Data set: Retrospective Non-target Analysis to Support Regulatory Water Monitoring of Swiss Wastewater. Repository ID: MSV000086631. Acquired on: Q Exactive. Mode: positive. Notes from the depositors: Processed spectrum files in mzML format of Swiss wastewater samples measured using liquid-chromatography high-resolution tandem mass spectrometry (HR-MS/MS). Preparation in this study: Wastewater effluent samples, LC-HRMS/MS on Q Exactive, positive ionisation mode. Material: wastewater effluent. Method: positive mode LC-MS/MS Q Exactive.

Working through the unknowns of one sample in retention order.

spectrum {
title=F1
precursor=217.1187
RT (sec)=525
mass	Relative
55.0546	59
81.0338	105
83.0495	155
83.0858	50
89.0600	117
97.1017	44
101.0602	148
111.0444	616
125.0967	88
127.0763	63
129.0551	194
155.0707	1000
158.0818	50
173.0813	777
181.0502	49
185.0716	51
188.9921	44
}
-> Small ions: 173.0813 C8H13O4+, 155.0707 C8H11O3+, 129.0551 C6H9O3+, 125.0967 C8H13O+, 111.0444 C6H7O2+, 101.0602 C5H9O2+, 89.0600 C4H9O2+, 83.0495 C5H7O+, 81.0338 C5H5O+, 55.0546 C4H7+. Formula candidates: C9H17N2O4+ 0.50.

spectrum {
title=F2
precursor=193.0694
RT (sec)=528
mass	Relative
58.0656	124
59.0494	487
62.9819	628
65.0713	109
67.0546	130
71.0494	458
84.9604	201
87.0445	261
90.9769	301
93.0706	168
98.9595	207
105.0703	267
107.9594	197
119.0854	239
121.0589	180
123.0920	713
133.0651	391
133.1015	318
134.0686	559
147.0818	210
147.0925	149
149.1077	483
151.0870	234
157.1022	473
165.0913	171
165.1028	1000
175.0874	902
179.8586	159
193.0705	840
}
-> Small ions: 147.0925 C9H11N2+, 133.1015 C10H13+, 119.0854 C9H11+, 105.0703 C8H9+, 93.0706 C7H9+, 87.0445 C4H7O2+, 71.0494 C4H7O+, 67.0546 C5H7+, 59.0494 C3H7O+, 58.0656 C3H8N+.

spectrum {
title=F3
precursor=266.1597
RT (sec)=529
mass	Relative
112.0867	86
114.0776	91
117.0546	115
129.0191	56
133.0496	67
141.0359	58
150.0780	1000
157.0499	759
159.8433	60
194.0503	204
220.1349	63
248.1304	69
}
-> Small ions: 150.0780 C6H8N5+, 133.0496 C5H9O4+, 117.0546 C5H9O3+.

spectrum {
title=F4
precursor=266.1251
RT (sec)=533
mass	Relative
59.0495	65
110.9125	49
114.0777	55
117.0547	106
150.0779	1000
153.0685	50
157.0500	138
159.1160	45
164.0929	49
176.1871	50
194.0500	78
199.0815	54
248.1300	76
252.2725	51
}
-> C11H16N5O3+; most likely C11H15N5O3 as [M+H]+. No structure assigned. A better scan would help confirm this.
Fragment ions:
- 59.0495 C3H7O+
- 117.0547 C5H9O3+
- 150.0779 C6H8N5+
- 164.0929 C7H10N5+
Structure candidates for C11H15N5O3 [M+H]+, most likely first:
- N6-Methyl-deoxyadenosine, CNc1ncnc2c1ncn2C1CC(O)C(CO)O1 18%
- none of these 82%

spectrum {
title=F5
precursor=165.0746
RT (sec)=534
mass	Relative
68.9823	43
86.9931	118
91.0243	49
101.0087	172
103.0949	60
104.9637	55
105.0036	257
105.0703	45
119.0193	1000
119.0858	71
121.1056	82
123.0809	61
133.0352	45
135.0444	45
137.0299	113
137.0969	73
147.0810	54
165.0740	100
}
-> Small ions: 119.0858 C9H11+.

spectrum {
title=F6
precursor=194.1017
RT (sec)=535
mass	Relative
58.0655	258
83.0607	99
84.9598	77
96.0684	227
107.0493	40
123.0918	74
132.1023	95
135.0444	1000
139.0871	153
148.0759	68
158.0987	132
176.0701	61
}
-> Small ions: 132.1023 C6H14NO2+, 83.0607 C4H7N2+, 58.0655 C3H8N+.

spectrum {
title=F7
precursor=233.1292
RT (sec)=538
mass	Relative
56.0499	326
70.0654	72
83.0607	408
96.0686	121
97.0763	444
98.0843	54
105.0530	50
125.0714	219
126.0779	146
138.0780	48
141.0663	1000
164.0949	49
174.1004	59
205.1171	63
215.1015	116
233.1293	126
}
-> Formula candidates: C13H17N2O2+ 0.59. The first would be C13H16N2O2 as [M+H]+. Under C13H17N2O2+: fragments: 141.0663 C6H9N2O2+, 125.0714 C6H9N2O+, 97.0763 C5H9N2+, 83.0607 C4H7N2+, 70.0654 C4H8N+, 56.0499 C3H6N+.

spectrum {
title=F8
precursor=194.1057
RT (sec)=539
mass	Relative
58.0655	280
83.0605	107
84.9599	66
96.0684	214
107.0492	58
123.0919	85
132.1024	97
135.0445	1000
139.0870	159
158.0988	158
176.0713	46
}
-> Small ions: 139.0870 C7H11N2O+, 123.0919 C7H11N2+, 83.0605 C4H7N2+, 58.0655 C3H8N+.

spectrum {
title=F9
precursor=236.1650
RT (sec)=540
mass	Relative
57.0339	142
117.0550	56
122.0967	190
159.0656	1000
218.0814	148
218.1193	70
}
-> Small ions: 122.0967 C8H12N+, 57.0339 C3H5O+.

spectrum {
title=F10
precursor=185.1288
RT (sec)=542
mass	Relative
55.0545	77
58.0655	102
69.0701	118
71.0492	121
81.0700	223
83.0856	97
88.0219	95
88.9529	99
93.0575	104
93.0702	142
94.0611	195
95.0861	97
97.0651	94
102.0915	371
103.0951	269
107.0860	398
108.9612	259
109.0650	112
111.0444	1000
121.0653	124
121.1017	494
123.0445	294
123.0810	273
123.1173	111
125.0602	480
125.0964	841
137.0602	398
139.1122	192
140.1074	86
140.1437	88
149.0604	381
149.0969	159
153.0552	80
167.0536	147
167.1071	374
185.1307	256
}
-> Ion formula probably C9H17N2O2+. A better scan would help confirm this.
Fragment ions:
- 55.0545 C4H7+
- 58.0655 C3H8N+
- 69.0701 C5H9+
- 71.0492 C4H7O+
- 81.0700 C6H9+
- 83.0856 C6H11+
- 93.0575 C6H7N+•
- 93.0702 C7H9+ (loss of C2H8N2O2)
- 95.0861 C7H11+ (loss of C2H6N2O2)
- 97.0651 C6H9O+ (loss of C3H8N2O)
- 102.0915 C5H12NO+ (loss of C4H5NO)
- 107.0860 C8H11+ (loss of CH6N2O2)
- 109.0650 C7H9O+ (loss of C2H8N2O)
- 111.0444 C6H7O2+ (loss of C3H10N2)
- 121.0653 C8H9O+ (loss of CH8N2O)
- 123.0810 C8H11O+ (loss of CH6N2O)
- 125.0602 C7H9O2+ (loss of C2H8N2)
- 125.0964 C8H13O+ (loss of CH4N2O)
- 140.1074 C8H14NO+ (loss of CH3NO)
- 185.1307 C9H17N2O2+ precursor

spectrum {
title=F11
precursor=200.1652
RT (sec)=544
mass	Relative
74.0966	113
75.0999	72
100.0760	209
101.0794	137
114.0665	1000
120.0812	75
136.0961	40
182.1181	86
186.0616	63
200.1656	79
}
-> Ion formula C11H22NO2+; adduct and structure open. A better scan would help confirm this.

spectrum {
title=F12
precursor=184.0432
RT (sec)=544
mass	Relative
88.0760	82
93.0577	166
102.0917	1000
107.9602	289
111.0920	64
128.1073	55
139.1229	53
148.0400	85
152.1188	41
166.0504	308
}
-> No annotation.

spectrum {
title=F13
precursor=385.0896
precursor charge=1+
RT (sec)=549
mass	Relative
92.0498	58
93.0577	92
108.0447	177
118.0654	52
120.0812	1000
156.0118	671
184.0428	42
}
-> Ion formula probably C16H21N2O5S2+.
Fragment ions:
- 92.0498 C6H6N+
- 108.0447 C6H6NO+
- 118.0654 C8H8N+
- 120.0812 C8H10N+
- 156.0118 C6H6NO2S+
- 184.0428 C8H10NO2S+
Structure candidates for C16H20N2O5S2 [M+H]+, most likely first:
- 4-[2-[2-(4-aminophenyl)sulfonylethoxy]ethylsulfonyl]aniline, Nc1ccc(S(=O)(=O)CCOCCS(=O)(=O)c2ccc(N)cc2)cc1 46%
- none of these 54%

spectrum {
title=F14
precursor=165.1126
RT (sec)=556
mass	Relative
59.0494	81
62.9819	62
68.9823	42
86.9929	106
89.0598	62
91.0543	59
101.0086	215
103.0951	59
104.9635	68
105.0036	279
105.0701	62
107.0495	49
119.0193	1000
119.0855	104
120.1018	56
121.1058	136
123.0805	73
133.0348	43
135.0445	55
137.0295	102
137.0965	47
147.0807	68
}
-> Small ions: 89.0598 C4H9O2+, 59.0494 C3H7O+.

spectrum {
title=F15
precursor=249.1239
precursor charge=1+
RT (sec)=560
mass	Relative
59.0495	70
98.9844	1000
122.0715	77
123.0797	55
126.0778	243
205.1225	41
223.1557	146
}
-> Small ions: 59.0495 C3H7O+.

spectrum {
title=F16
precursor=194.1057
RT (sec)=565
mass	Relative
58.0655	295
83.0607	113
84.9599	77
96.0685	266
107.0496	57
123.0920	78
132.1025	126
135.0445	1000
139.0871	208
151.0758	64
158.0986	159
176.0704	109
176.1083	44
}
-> Small ions: 151.0758 C9H11O2+, 139.0871 C7H11N2O+, 123.0920 C7H11N2+, 83.0607 C4H7N2+, 58.0655 C3H8N+.
